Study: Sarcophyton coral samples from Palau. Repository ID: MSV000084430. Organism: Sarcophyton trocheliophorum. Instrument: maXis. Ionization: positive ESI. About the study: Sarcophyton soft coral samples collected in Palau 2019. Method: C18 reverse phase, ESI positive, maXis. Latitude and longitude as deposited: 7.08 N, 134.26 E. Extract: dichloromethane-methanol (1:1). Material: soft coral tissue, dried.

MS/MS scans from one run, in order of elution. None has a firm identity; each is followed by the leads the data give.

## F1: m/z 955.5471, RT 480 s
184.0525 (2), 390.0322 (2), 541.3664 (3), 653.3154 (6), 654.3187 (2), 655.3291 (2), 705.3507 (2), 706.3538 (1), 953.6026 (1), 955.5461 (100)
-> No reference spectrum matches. Formula: undetermined.

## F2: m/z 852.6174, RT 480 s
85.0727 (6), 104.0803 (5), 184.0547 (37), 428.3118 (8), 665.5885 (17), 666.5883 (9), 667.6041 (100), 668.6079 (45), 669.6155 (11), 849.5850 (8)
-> Main product ions: 669.6155 C45H81O3+, 667.6041 C45H79O3+, 665.5885 C45H77O3+. Ion formula probably C48H87NO9P+.

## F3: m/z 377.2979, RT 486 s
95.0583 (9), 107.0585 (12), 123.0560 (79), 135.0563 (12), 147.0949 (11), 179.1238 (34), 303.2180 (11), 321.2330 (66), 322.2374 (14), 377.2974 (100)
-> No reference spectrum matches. Formula: undetermined.

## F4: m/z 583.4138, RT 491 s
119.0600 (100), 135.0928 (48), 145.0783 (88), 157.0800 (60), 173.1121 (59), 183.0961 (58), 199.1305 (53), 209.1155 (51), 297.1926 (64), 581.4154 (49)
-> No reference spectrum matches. Formula: undetermined. By mass alone: 119.0600 C7H7N2+.

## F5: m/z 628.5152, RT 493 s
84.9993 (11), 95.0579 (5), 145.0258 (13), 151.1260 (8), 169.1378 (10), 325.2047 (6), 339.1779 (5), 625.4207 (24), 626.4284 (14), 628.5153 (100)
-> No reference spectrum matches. Formula: undetermined.

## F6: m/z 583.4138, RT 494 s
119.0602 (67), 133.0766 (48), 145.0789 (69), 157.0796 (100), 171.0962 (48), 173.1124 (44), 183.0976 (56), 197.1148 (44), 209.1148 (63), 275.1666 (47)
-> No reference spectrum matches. Formula: undetermined. By mass alone: 119.0602 C7H7N2+.

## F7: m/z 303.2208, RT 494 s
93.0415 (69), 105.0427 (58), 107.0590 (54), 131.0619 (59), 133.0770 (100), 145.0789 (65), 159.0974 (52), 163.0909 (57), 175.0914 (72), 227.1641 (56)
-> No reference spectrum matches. Formula: undetermined.

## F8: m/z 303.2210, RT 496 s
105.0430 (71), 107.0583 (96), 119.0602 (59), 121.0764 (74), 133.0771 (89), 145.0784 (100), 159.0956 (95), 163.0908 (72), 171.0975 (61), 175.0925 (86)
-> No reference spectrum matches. Formula: undetermined.

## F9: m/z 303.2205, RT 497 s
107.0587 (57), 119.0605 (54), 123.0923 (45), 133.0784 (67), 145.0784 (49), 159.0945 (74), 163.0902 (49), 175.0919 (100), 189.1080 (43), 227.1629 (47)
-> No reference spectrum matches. Formula: undetermined. By mass alone: 123.0923 C7H11N2+.

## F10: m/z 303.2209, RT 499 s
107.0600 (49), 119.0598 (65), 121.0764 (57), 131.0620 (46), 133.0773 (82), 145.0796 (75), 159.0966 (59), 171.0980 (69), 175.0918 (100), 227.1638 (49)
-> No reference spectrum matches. Formula: undetermined.

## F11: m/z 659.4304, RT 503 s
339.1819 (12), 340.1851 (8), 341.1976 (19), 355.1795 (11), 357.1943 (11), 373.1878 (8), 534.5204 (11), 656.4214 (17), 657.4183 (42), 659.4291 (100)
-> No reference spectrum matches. Formula: undetermined.

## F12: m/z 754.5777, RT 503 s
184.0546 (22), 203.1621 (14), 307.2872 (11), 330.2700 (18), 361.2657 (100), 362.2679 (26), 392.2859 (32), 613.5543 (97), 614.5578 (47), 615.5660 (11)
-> Ion formula probably C43H81NO7P+.

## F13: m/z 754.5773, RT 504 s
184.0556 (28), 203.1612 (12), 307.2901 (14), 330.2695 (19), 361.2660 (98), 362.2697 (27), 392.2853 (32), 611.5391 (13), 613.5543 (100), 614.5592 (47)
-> Fragments: 613.5543 C41H73O3+, 611.5391 C41H71O3+. Ion formula probably C43H81NO7P+.

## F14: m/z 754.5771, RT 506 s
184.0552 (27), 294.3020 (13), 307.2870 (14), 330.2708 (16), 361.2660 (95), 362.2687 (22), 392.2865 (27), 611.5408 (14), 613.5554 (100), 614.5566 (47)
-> Fragments: 613.5554 C41H73O3+, 611.5408 C41H71O3+. Ion formula probably C43H81NO7P+.

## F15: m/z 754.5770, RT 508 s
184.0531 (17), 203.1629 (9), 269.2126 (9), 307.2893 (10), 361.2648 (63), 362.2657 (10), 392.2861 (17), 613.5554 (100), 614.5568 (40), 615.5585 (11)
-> Ion formula probably C43H81NO7P+.

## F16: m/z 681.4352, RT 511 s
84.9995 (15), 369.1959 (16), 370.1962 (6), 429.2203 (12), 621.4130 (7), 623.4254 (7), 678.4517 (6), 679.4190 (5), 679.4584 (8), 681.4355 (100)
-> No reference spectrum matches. Formula: undetermined. Losses from the precursor: C2H4O2 to 621.4130.

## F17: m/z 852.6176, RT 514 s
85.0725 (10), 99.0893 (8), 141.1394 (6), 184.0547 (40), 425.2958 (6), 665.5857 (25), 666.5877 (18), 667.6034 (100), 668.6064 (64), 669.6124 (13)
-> Ion formula probably C48H87NO9P+.

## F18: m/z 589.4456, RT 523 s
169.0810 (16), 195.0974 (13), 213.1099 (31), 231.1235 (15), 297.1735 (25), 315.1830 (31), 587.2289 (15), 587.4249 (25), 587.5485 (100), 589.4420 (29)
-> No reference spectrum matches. Formula: undetermined.

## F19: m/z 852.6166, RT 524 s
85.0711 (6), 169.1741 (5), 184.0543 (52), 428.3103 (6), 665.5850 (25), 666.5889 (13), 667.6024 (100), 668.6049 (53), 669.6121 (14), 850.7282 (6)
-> Ion formula probably C48H87NO9P+.

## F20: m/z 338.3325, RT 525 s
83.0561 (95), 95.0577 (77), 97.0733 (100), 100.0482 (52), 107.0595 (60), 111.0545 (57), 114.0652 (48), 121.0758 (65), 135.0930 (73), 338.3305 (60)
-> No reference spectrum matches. Formula: undetermined. By mass alone: 121.0758 C7H9N2+.

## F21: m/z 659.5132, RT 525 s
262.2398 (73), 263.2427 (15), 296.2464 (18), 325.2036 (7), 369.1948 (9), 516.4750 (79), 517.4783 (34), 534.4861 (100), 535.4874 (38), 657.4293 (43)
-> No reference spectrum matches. Tentative formulas, best first: C36H72N2O6P+, score 0.82. If right, neutral C36H71N2O6P, [M+H]+.

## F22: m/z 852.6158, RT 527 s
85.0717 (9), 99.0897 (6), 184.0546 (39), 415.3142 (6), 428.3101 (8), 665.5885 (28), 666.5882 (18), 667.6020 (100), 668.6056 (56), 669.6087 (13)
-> Peaks explained: 667.6020 C45H79O3+, 665.5885 C45H77O3+. Ion formula probably C48H87NO9P+.

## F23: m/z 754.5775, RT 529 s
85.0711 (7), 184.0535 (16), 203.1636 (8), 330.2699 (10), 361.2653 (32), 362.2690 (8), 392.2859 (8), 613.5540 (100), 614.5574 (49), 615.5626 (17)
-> Peaks explained: 613.5540 C41H73O3+, 203.1636 C11H23O3+. Ion formula probably C43H81NO7P+.

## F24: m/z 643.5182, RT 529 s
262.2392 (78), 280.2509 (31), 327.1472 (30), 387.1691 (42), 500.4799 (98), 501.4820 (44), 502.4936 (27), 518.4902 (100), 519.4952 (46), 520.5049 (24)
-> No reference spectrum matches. Formula: undetermined.

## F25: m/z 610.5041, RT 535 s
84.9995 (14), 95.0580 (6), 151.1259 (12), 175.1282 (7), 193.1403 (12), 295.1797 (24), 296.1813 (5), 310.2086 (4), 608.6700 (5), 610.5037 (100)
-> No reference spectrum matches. Formula: undetermined.

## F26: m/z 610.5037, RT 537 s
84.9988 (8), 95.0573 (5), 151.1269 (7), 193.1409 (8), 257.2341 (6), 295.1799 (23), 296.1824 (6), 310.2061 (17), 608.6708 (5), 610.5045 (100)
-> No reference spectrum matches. Formula: undetermined.

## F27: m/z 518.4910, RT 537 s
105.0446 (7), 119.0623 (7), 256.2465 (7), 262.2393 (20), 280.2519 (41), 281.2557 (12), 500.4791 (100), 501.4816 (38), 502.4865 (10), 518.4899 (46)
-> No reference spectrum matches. Formula: undetermined. Losses from the precursor: H2O to 500.4791. By mass alone: 105.0446 C6H5N2+.

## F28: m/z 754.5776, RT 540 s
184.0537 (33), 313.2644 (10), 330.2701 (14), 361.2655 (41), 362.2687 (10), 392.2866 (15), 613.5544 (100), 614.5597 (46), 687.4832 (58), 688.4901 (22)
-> Ion formula probably C43H81NO7P+.

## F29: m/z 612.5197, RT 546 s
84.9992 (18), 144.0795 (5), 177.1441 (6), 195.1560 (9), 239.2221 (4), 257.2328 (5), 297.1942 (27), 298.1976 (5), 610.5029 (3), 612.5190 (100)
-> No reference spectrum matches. Formula: undetermined.

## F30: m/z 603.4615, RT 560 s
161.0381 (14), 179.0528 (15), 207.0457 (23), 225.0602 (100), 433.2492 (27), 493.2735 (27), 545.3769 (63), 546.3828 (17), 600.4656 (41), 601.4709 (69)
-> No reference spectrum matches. Formula: undetermined.
